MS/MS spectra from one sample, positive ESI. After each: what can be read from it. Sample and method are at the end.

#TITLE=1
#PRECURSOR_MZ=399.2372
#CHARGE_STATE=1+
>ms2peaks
79.054 1009 "C6H7+"; 81.070 1938 "C6H9+"; 83.086 2315 "C6H11+"; 93.070 1306 "C7H9+"; 95.085 2086 "C7H11+"; 97.101 6469 "C7H13+"; 107.085 2666 "C8H11+"; 109.101 9999 "C8H13+"; 123.080 1010; 125.096 7099
135.080 1010; 137.096 1014 "C9H13O+"; 153.091 1030 "C9H13O2+"; 155.106 1201 "C9H15O2+"; 173.117 1758 "C9H17O3+"; 189.112 4253 "C9H17O4+"; 227.128 2186 "C12H19O4+"; 399.238 7011 "C21H35O7+ (precursor)"
END
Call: C21H35O7+; most likely C21H34O7 as [M+H]+. No structure assigned. RT 4.7 min.

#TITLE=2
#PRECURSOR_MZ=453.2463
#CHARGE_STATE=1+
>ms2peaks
79.054 923 "C6H7+"; 81.070 1088 "C6H9+"; 83.086 1084 "C6H11+"; 93.070 1633 "C7H9+"; 95.085 1699 "C7H11+"; 97.101 2595 "C7H13+"; 107.085 2234 "C8H11+"; 121.101 1061; 125.096 2773; 135.117 3049 "C10H15+"
145.101 1993 "C11H13+"; 163.112 4902 "C11H15O+"; 181.122 874 "C11H17O2+"; 189.112 1229 "C9H17O4+"; 209.115 1597; 227.128 7143 "C12H19O4+"; 265.141 959; 453.246 9999 "C24H37O8+ (precursor)"
END
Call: Best ion formula, uncertain: C24H37O8+. Another ion of the same compound would help confirm this. RT 4.7 min.

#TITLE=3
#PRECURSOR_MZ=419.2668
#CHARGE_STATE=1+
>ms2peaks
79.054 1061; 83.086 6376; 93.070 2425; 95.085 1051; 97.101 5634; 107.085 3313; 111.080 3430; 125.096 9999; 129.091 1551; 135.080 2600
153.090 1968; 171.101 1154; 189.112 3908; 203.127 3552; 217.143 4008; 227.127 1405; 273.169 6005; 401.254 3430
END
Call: Low-mass fragments fit 171.101 C9H15O3+, 129.091 C7H13O2+, 107.085 C8H11+, 97.101 C7H13+, 95.085 C7H11+, 93.070 C7H9+, 83.086 C6H11+, 79.054 C6H7+. Ranked ion formulas (unconfirmed): C25H36N2NaO2+, score 0.12. RT 4.8 min.

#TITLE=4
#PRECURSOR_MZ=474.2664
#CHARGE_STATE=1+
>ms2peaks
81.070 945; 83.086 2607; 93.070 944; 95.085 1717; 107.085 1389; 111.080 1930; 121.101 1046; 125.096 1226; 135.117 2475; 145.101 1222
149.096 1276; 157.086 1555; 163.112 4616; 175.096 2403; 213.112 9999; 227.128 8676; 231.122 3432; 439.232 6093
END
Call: Low-mass fragments fit 163.112 C11H15O+, 157.086 C8H13O3+, 149.096 C10H13O+, 145.101 C11H13+, 135.117 C10H15+, 107.085 C8H11+, 95.085 C7H11+, 93.070 C7H9+, 83.086 C6H11+, 81.070 C6H9+. RT 4.5 min.

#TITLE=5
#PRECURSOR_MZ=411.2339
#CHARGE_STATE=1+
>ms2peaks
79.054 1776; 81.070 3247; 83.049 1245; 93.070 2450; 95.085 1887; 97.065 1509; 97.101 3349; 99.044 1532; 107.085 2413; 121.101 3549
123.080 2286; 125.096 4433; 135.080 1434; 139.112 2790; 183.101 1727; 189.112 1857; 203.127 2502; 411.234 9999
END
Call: Low-mass fragments fit 139.112 C9H15O+, 107.085 C8H11+, 99.044 C5H7O2+, 97.101 C7H13+, 97.065 C6H9O+, 95.085 C7H11+, 93.070 C7H9+, 83.049 C5H7O+, 81.070 C6H9+, 79.054 C6H7+. Ranked ion formulas (unconfirmed): C20H36NaO7+, score 0.11. RT 4.5 min.

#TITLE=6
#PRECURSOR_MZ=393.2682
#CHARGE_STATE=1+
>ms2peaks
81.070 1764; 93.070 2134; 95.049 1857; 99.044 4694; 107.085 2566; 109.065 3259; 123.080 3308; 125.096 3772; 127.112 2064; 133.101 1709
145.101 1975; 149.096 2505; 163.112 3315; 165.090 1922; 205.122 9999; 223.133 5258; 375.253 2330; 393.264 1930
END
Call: Low-mass fragments fit 163.112 C11H15O+, 149.096 C10H13O+, 145.101 C11H13+, 133.101 C10H13+, 127.112 C8H15O+, 109.065 C7H9O+, 107.085 C8H11+, 99.044 C5H7O2+, 95.049 C6H7O+, 93.070 C7H9+, 81.070 C6H9+. RT 4.8 min.

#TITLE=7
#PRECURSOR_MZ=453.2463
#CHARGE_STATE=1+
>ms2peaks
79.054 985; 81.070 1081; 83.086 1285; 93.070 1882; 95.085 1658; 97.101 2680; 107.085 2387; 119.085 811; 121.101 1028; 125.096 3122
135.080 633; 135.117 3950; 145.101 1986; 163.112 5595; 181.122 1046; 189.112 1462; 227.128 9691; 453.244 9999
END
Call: Possibly a dimer of the ion at 227.128. Low-mass fragments fit 163.112 C11H15O+, 145.101 C11H13+, 135.117 C10H15+, 119.085 C9H11+, 107.085 C8H11+, 97.101 C7H13+, 95.085 C7H11+, 93.070 C7H9+, 83.086 C6H11+, 81.070 C6H9+, 79.054 C6H7+. Ranked ion formulas (unconfirmed): C24H37O8+, score 0.38; C22H38NaO8+, score 0.10. RT 4.8 min.

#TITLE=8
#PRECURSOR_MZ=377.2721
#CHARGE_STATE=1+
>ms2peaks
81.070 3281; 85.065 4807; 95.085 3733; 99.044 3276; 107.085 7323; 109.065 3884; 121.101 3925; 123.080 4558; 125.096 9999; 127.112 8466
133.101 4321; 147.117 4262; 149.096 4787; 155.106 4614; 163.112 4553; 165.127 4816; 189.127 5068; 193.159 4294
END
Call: Ranked ion formulas (unconfirmed): C20H41O4S+, score 0.88. Top candidate: [M+H]+ of C20H40O4S. If C20H41O4S+: peaks explained: 193.159 C13H21O+, 189.127 C13H17O+, 165.127 C11H17O+, 163.112 C11H15O+, 155.106 C9H15O2+, 149.096 C10H13O+, 147.117 C11H15+, 133.101 C10H13+, 127.112 C8H15O+, 109.065 C7H9O+, 107.085 C8H11+, 99.044 C5H7O2+, 95.085 C7H11+, 85.065 C5H9O+, 81.070 C6H9+. RT 4.6 min.

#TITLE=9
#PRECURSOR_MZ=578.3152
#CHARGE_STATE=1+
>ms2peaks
81.070 759 "C6H9+"; 83.049 1498 "C5H7O+"; 83.086 949 "C6H11+"; 97.101 2204 "C7H13+"; 101.060 903 "C5H9O2+"; 107.085 1153 "C8H11+"; 111.044 1377 "C6H7O2+"; 125.096 4018; 135.080 732; 153.091 737 "C9H13O2+"
171.102 1020 "C9H15O3+"; 185.081 1063 "C9H13O4+"; 189.112 4133 "C9H17O4+"; 227.127 9999 "C12H19O4+"; 245.138 2029 "C12H21O5+"; 373.186 2467 "C18H29O8+"; 397.222 2788 "C21H33O7+"; 415.232 1606 "C21H35O8+"
END
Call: Best ion formula, uncertain: C27H48NO12+. RT 4.7 min.

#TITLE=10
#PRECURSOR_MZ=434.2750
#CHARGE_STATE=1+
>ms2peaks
81.070 622 "C6H9+"; 83.086 1167 "C6H11+"; 93.070 654 "C7H9+"; 97.101 2998 "C7H13+"; 107.085 1160 "C8H11+"; 109.101 4460 "C8H13+"; 111.080 640 "C7H11O+"; 125.096 4580; 135.080 564; 153.091 543 "C9H13O2+"
155.106 952 "C9H15O2+"; 171.102 897 "C9H15O3+"; 173.117 1357 "C9H17O3+"; 189.112 3886 "C9H17O4+"; 227.127 9999 "C12H19O4+"; 229.143 3220 "C12H21O4+"; 245.138 3474 "C12H21O5+"; 399.237 9511 "C21H35O7+ (H2O + NH3 lost)"
END
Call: C21H40NO8+; most likely C21H36O8 as [M+NH4]+. No structure assigned. RT 4.7 min.

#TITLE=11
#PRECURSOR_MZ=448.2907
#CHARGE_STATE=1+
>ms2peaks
81.070 2333 "C6H9+"; 83.049 5380 "C5H7O+"; 83.085 1223 "C6H11+"; 93.070 781 "C7H9+"; 97.101 2651 "C7H13+"; 101.060 1185 "C5H9O2+"; 107.085 1374 "C8H11+"; 123.117 3996 "C9H15+"; 125.096 4101; 133.101 1462 "C10H13+"
135.080 904; 171.101 1091 "C9H15O3+"; 187.133 2697 "C10H19O3+"; 189.112 3642 "C9H17O4+"; 227.127 9999 "C12H19O4+"; 243.159 2015 "C13H23O4+"; 245.138 3874 "C12H21O5+"; 413.253 6708 "C22H37O7+ (H2O + NH3 lost)"
END
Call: Best ion formula, uncertain: C22H42NO8+. RT 4.8 min.

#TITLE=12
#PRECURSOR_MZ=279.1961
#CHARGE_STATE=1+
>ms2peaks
81.070 7166 "C6H9+"; 93.070 3519 "C7H9+"; 95.085 5137 "C7H11+"; 105.070 2692 "C8H9+"; 107.085 4209 "C8H11+"; 109.065 4808 "C7H9O+"; 109.101 2782 "C8H13+"; 111.080 3738 "C7H11O+"; 121.101 2167; 123.080 2473
125.096 6803; 133.101 2189 "C10H13+"; 145.101 2355 "C11H13+"; 149.096 4185 "C10H13O+"; 151.111 5635 "C10H15O+"; 219.057 9999; 261.184 3270 "C17H25O2+ (H2O lost)"; 279.195 4337 "C17H27O3+ (precursor)"
END
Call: Ion formula C17H27O3+; adduct and structure open. RT 4.5 min.

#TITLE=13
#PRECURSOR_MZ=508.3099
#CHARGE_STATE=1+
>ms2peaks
95.086 1427 "C7H11+"; 97.101 3469 "C7H13+"; 107.085 2137 "C8H11+"; 109.101 3889 "C8H13+"; 119.085 2484 "C9H11+"; 125.096 6606; 137.096 2323 "C9H13O+"; 153.090 1467 "C9H13O2+"; 155.106 3864 "C9H15O2+"; 165.090 1608 "C10H13O2+"
171.101 1727 "C9H15O3+"; 173.117 6235 "C9H17O3+"; 183.101 1466 "C10H15O3+"; 189.112 4763 "C9H17O4+"; 227.128 9091 "C12H19O4+"; 245.138 4594 "C12H21O5+"; 455.264 2358 "C24H39O8+ (2 H2O + NH3 lost)"; 473.273 9999 "C24H41O9+ (H2O + NH3 lost)"
END
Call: C24H46NO10+; most likely C24H42O10 as [M+NH4]+. No structure assigned. RT 4.7 min.

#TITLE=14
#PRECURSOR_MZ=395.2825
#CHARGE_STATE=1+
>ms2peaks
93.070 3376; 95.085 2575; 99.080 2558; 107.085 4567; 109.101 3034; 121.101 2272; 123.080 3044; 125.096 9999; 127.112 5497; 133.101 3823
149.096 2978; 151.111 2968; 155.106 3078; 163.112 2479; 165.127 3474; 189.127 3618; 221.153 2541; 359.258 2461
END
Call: Low-mass fragments fit 165.127 C11H17O+, 163.112 C11H15O+, 155.106 C9H15O2+, 151.111 C10H15O+, 149.096 C10H13O+, 133.101 C10H13+, 127.112 C8H15O+, 109.101 C8H13+, 107.085 C8H11+, 99.080 C6H11O+, 95.085 C7H11+, 93.070 C7H9+. Ranked ion formulas (unconfirmed): C20H43O5S+, score 0.13. RT 4.5 min.

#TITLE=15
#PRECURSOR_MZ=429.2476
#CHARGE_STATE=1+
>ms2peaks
79.054 1189 "C6H7+"; 81.070 546 "C6H9+"; 83.086 9999 "C6H11+"; 93.070 1136 "C7H9+"; 97.101 5449 "C7H13+"; 107.085 2876 "C8H11+"; 111.080 4050 "C7H11O+"; 125.096 6376; 129.091 718 "C7H13O2+"; 135.080 1855
139.075 795 "C8H11O2+"; 153.091 1367 "C9H13O2+"; 157.086 1554 "C8H13O3+"; 171.138 506 "C10H19O2+"; 175.096 3242 "C8H15O4+"; 213.112 3110 "C11H17O4+"; 217.143 2475 "C11H21O4+"; 429.248 4648 "C22H37O8+ (precursor)"
END
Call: Best ion formula, uncertain: C22H37O8+. RT 5.0 min.

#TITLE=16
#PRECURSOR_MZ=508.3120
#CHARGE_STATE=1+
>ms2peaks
83.086 1531 "C6H11+"; 97.101 5605 "C7H13+"; 107.085 3020 "C8H11+"; 109.101 8705 "C8H13+"; 125.096 9711; 135.080 2124; 153.091 2578 "C9H13O2+"; 155.106 5292 "C9H15O2+"; 171.101 2336 "C9H15O3+"; 173.117 9906 "C9H17O3+"
189.112 5517 "C9H17O4+"; 217.143 5639 "C11H21O4+"; 227.128 4792 "C12H19O4+"; 229.142 1680 "C12H21O4+"; 273.169 8549 "C14H25O5+"; 275.149 9999 "C13H23O6+"; 427.232 1405 "C22H35O8+ (C2H11NO2 lost)"; 473.274 6952 "C24H41O9+ (H2O + NH3 lost)"
END
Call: C24H46NO10+; most likely C24H42O10 as [M+NH4]+. No structure assigned. RT 4.8 min.

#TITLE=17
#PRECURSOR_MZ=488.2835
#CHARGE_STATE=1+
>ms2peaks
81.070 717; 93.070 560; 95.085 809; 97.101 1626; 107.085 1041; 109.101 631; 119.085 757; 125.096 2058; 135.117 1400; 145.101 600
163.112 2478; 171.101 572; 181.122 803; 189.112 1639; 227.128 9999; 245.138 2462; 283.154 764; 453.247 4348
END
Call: Losses from the precursor: H2O + NH3 to 453.247. Low-mass fragments fit 163.112 C11H15O+, 145.101 C11H13+, 135.117 C10H15+, 119.085 C9H11+, 109.101 C8H13+, 107.085 C8H11+, 97.101 C7H13+, 95.085 C7H11+, 93.070 C7H9+, 81.070 C6H9+. Ranked ion formulas (unconfirmed): C24H42NO9+, score 0.42. RT 4.8 min.

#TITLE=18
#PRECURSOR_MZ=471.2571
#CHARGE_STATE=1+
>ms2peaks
81.070 5927 "C6H9+"; 93.070 2798 "C7H9+"; 95.085 9999 "C7H11+"; 97.101 3366 "C7H13+"; 107.085 5497 "C8H11+"; 109.101 3767 "C8H13+"; 119.085 2519 "C9H11+"; 121.101 2651; 125.096 5336; 135.117 2364 "C10H15+"
137.132 9853 "C10H17+"; 145.101 2661 "C11H13+"; 163.112 3967 "C11H15O+"; 173.096 2383 "C12H13O+"; 227.071 2678 "C14H11O3+"; 227.127 6157 "C12H19O4+"; 245.136 2362; 453.336 3269
END
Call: Best ion formula, uncertain: C24H39O9+. This scan alone may not settle the call. RT 4.7 min.

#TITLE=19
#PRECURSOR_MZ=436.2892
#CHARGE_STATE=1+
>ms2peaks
83.085 6467 "C6H11+"; 96.088 2587; 97.101 4232 "C7H13+"; 99.044 2851 "C5H7O2+"; 107.085 5694 "C8H11+"; 108.057 2031 "C7H8O+•"; 111.080 2484 "C7H11O+"; 123.080 2477; 125.096 9999; 129.090 2369 "C7H13O2+"
157.085 2996 "C8H13O3+"; 189.111 3552 "C9H17O4+"; 203.127 4250 "C10H19O4+"; 217.143 6600 "C11H21O4+"; 259.154 2959 "C13H23O5+"; 273.169 8036 "C14H25O5+"; 366.421 2225; 401.253 5286 "C21H37O7+ (H2O + NH3 lost)"
END
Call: Best ion formula, uncertain: C21H42NO8+. RT 4.8 min.

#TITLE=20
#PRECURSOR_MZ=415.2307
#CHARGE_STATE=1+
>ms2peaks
79.054 4165 "C6H7+"; 81.070 1811 "C6H9+"; 83.085 2319 "C6H11+"; 97.065 3188 "C6H9O+"; 97.101 7929 "C7H13+"; 107.085 5839 "C8H11+"; 111.080 1645 "C7H11O+"; 125.059 2634 "C7H9O2+"; 125.096 9999; 135.080 2951
143.070 8529 "C7H11O3+"; 153.091 2990 "C9H13O2+"; 189.112 3401 "C9H17O4+"; 199.096 2248 "C10H15O4+"; 217.143 4587 "C11H21O4+"; 227.127 2925 "C12H19O4+"; 245.137 2269 "C12H21O5+"; 415.233 6713 "C21H35O8+ (precursor)"
END
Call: Best ion formula, uncertain: C21H35O8+. RT 4.8 min.

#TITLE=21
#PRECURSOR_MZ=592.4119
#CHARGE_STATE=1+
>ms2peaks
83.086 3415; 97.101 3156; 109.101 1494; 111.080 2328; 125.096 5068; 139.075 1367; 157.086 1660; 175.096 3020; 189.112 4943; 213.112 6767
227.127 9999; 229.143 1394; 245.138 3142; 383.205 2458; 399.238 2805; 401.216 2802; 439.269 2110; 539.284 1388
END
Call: Low-mass fragments fit 157.086 C8H13O3+, 111.080 C7H11O+, 109.101 C8H13+, 97.101 C7H13+, 83.086 C6H11+. RT 4.8 min.

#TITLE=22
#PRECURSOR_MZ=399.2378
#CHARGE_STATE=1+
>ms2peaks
79.054 920 "C6H7+"; 81.070 1747 "C6H9+"; 83.086 2488 "C6H11+"; 91.054 781 "C7H7+"; 93.070 1028 "C7H9+"; 95.085 1293 "C7H11+"; 97.101 7055 "C7H13+"; 107.085 2043 "C8H11+"; 109.101 9999 "C8H13+"; 111.080 879 "C7H11O+"
119.085 998 "C9H11+"; 125.096 6982; 137.096 923 "C9H13O+"; 171.101 876 "C9H15O3+"; 173.117 1830 "C9H17O3+"; 189.112 4104 "C9H17O4+"; 227.127 1929 "C12H19O4+"; 399.238 6157 "C21H35O7+ (precursor)"
END
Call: C21H35O7+; most likely C21H34O7 as [M+H]+. No structure assigned. RT 4.6 min.

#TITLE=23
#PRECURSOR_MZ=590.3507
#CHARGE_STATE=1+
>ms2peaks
81.070 3120 "C6H9+"; 95.086 3420 "C7H11+"; 97.101 5571 "C7H13+"; 107.085 2141 "C8H11+"; 123.080 9999; 125.096 8691; 141.091 2575 "C8H13O2+"; 151.075 1659 "C9H11O2+"; 171.102 2036 "C9H15O3+"; 187.096 2722 "C9H15O4+"
189.112 7973 "C9H17O4+"; 227.127 8319 "C12H19O4+"; 245.139 2485 "C12H21O5+"; 369.226 4931 "C20H33O6+"; 385.222 3215 "C20H33O7+"; 387.236 2085 "C20H35O7+"; 413.216 5693 "C21H33O8+"; 555.315 7031 "C29H47O10+ (H2O + NH3 lost)"
END
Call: Best ion formula, uncertain: C29H52NO11+. RT 5.0 min.

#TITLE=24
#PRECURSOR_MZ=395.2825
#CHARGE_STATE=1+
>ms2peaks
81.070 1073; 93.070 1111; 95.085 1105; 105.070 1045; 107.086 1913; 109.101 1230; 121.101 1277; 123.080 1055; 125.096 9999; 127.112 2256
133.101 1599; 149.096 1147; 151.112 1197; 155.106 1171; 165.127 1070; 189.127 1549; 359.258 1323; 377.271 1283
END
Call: Low-mass fragments fit 165.127 C11H17O+, 155.106 C9H15O2+, 151.112 C10H15O+, 149.096 C10H13O+, 133.101 C10H13+, 127.112 C8H15O+, 109.101 C8H13+, 107.086 C8H11+, 105.070 C8H9+, 95.085 C7H11+, 93.070 C7H9+, 81.070 C6H9+. Ranked ion formulas (unconfirmed): C20H43O5S+, score 0.11. RT 4.6 min.

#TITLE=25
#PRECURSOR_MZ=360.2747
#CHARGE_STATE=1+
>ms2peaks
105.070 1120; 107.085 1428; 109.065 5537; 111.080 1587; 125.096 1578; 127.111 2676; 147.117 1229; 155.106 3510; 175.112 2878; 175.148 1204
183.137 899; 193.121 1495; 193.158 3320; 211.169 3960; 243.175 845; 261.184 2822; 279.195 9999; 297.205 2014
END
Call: Ranked ion formulas (unconfirmed): C19H38NO5+, score 0.75. If C19H38NO5+: main product ions: 297.205 C17H29O4+, 279.195 C17H27O3+, 261.184 C17H25O2+, 243.175 C17H23O+, 211.169 C13H23O2+, 193.158 C13H21O+, 193.121 C12H17O2+, 183.137 C11H19O2+, 175.148 C13H19+, 175.112 C12H15O+, 155.106 C9H15O2+, 147.117 C11H15+, 127.111 C8H15O+, 111.080 C7H11O+, 109.065 C7H9O+, 107.085 C8H11+, 105.070 C8H9+. RT 4.7 min.

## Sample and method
Study organism: Homo sapiens
Mass spectrometer: Q Exactive
Preparation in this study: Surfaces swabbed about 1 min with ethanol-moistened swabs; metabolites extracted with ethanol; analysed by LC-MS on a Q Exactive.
Setting: house
Extract: ethanol
Material: surface swab
Dataset: Homechem LCMS data
